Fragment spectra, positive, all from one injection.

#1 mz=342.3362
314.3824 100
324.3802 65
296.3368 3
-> Best ion formula, uncertain: C21H44NO2+. Some main peaks are unassigned, so the spectrum may be mixed. Elutes at 40.3 min. CE 35.

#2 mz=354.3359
336.3260 100 C22H42NO+ loss of H2O
309.2197 23
337.2749 15
313.1988 12
307.9961 11
310.2254 10
318.7819 8
267.0291 6
201.8769 6
282.9810 5
335.6576 5
305.1379 5
311.2117 4
143.9936 4
339.1475 4
327.3299 3
116.1107 3
340.2611 3
294.7584 3
169.1624 3
284.9634 3
178.1574 2
-> Best ion formula, uncertain: C22H44NO2+. Elutes at 41.6 min. CE 35.

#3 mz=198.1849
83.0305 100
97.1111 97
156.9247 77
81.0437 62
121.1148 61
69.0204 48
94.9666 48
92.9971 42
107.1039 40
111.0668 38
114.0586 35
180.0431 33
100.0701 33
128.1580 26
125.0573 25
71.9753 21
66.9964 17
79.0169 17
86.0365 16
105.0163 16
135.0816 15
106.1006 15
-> Best ion formula, uncertain: C12H24NO+. Some main peaks are unassigned, so the spectrum may be mixed. Elutes at 41.5 min. CE 35.

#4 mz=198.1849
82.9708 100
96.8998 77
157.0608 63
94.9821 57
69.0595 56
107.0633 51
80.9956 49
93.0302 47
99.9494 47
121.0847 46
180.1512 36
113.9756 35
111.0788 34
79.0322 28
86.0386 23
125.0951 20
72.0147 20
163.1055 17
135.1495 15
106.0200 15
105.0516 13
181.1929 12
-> Best ion formula, uncertain: C12H24NO+. Some main peaks are unassigned, so the spectrum may be mixed. Elutes at 41.4 min. CE 35.

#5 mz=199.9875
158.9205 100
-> Likely inorganic or metal-containing ion. Elutes at 41.5 min. CE 35.

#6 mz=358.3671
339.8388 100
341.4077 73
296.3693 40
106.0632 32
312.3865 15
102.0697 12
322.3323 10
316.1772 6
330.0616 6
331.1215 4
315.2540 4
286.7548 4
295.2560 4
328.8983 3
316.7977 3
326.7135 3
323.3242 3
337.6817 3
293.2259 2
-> Best ion formula, uncertain: C22H48NO2+. Some main peaks are unassigned, so the spectrum may be mixed. Elutes at 40.7 min. CE 35.

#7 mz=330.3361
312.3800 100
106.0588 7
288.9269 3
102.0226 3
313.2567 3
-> Best ion formula, uncertain: C20H44NO2+. Some main peaks are unassigned, so the spectrum may be mixed. Elutes at 41.4 min. CE 35.

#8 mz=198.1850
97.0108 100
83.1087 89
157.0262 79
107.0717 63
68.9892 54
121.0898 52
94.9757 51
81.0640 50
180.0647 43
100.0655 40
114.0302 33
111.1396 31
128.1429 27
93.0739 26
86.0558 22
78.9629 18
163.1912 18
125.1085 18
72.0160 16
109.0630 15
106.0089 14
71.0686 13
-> Fragments with one fitting formula: 128.1429 C8H18N+. Formula: undetermined. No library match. Elutes at 40.5 min. CE 35.

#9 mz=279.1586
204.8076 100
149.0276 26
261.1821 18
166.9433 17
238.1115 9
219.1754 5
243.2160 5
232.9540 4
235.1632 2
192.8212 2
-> Best ion formula, uncertain: C16H23O4+. The call may need more than this one scan. Some main peaks are unassigned, so the spectrum may be mixed. Elutes at 40.4 min. CE 35.

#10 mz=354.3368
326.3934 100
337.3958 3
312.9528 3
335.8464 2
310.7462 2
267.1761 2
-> Best ion formula, uncertain: C22H44NO2+. Some main peaks are unassigned, so the spectrum may be mixed. Elutes at 41.2 min. CE 35.

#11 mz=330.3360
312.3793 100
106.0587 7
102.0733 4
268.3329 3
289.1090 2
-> Best ion formula, uncertain: C20H44NO2+. Some main peaks are unassigned, so the spectrum may be mixed. Elutes at 40.6 min. CE 35.

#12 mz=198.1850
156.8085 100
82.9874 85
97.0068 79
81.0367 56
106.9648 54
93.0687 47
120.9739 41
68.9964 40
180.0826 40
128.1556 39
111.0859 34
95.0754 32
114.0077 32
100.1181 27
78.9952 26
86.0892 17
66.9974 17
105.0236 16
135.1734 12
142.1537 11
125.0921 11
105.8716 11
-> Best ion formula, uncertain: C12H24NO+. Some main peaks are unassigned, so the spectrum may be mixed. The spectrum may be mixed. Elutes at 41.0 min. CE 35.

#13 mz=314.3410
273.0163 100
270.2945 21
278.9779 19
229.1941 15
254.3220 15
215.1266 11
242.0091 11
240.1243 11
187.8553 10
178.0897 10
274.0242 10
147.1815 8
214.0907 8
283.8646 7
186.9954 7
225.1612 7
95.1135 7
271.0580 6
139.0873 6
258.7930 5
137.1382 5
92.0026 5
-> Best ion formula, uncertain: C20H44NO+. This scan alone may not settle the call. Some main peaks are unassigned, so the spectrum may be mixed. Elutes at 40.5 min. CE 35.

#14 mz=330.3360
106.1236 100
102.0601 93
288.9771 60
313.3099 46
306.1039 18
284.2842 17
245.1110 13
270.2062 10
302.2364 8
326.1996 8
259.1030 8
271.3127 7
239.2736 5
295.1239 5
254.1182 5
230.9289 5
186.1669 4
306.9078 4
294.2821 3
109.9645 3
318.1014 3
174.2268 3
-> Best ion formula, uncertain: C20H44NO2+. Some main peaks are unassigned, so the spectrum may be mixed. Elutes at 41.0 min. CE 35.

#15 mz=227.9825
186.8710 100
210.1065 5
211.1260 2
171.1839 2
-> Likely inorganic or metal-containing ion. This scan alone may not settle the call. Elutes at 41.4 min. CE 35.

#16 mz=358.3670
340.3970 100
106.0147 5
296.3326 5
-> Best ion formula, uncertain: C22H48NO2+. Some main peaks are unassigned, so the spectrum may be mixed. Elutes at 40.3 min. CE 35.

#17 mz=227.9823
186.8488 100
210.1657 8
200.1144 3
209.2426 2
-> Likely inorganic or metal-containing ion. This scan alone may not settle the call. Elutes at 41.3 min. CE 35.

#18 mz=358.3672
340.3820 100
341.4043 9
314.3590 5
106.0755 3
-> Best ion formula, uncertain: C22H48NO2+. Some main peaks are unassigned, so the spectrum may be mixed. Elutes at 41.6 min. CE 35.

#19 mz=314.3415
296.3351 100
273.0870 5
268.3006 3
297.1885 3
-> Best ion formula, uncertain: C20H44NO+. Elutes at 40.5 min. CE 35.

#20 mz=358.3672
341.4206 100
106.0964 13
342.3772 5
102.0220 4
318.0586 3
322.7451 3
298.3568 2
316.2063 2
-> Best ion formula, uncertain: C22H48NO2+. Some main peaks are unassigned, so the spectrum may be mixed. Elutes at 41.4 min. CE 35.

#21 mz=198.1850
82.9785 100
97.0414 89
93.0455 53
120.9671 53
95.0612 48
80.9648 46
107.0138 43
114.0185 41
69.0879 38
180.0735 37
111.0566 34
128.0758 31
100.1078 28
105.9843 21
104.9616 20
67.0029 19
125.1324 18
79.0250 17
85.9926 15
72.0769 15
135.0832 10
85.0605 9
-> Best ion formula, uncertain: C12H24NO+. The call may need more than this one scan. Some main peaks are unassigned, so the spectrum may be mixed. Elutes at 40.6 min. CE 35.

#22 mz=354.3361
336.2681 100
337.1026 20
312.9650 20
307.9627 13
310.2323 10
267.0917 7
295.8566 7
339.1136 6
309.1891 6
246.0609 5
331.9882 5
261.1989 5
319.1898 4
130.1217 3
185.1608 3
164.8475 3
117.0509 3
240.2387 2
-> Best ion formula, uncertain: C22H44NO2+. This scan alone may not settle the call. Some main peaks are unassigned, so the spectrum may be mixed. Elutes at 41.6 min. CE 35.

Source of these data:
Mass spectrometer: LTQ-FT (Thermo Fisher Scientific)
Run details: a blank or control run
Dataset: LC-MS analysis of parsley
Repository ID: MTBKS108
